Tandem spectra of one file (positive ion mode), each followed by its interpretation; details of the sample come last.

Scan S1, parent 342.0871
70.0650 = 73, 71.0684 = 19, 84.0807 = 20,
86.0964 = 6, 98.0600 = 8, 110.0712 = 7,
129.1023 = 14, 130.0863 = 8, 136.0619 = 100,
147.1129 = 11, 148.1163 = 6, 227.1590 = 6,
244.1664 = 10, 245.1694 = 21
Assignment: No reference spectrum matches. Formula candidates: C12H16N5O5S+ (70% of fragment height). By mass alone: 136.0619 C5H6N5+, 84.0807 C5H10N+, 70.0650 C4H8N+. Often a marker: 136.0619 (protonated adenine), 84.0807 (lysine or pipecolate immonium), 70.0650 (proline immonium); isomers are possible. Elutes at 1.7 min.

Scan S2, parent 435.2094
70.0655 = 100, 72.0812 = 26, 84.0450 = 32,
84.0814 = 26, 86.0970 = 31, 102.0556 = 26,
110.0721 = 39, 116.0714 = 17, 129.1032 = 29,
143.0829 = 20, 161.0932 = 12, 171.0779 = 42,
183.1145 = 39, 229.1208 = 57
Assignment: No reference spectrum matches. No confident formula. By mass alone: 86.0970 C5H12N+, 84.0450 C4H6NO+, 70.0655 C4H8N+. Often a marker: 86.0970 (leucine or isoleucine immonium), 84.0450 (glutamate or glutamine fragment), 70.0655 (proline immonium); isomers are possible. Elutes at 1.8 min.

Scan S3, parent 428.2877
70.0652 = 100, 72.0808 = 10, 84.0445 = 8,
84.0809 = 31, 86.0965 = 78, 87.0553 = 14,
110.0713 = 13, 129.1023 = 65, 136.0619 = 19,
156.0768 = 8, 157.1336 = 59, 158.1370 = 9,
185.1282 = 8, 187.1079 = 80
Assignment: Likely formula C20H37N5O5 ([M+H]+, ion C20H38N5O5+). Elutes at 1.9 min.

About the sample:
Species: Escherichia coli
Mass spectrometer: Orbitrap ID-X
Extract: XAD resin
Method: Orbitrap ID-X LC-MS/MS
Project: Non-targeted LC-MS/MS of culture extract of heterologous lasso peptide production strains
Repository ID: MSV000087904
